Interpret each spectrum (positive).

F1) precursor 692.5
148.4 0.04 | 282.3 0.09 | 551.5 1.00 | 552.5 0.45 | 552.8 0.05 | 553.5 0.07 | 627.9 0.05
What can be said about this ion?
Likely inorganic or metal-containing ion. This scan alone may not settle the call. It comes off at 7.6 min.

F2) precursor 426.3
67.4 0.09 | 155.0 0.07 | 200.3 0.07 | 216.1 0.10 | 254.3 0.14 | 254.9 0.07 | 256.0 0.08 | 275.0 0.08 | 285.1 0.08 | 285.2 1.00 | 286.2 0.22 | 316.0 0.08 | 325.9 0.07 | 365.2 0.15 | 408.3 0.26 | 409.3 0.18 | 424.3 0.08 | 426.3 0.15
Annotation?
Ion formula probably C19H40NO9+. The call may need more than this one scan. It comes off at 3.7 min.

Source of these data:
Organism or sample type: Pseudomonas
Acquired on: maXis
Preparation in this study: Bacterial cultures extracted with ethyl acetate or methanol; LC-MS on a maXis qTOF.
Extract: methanol
Study: Pseudomonas Isolates HumanLung CF
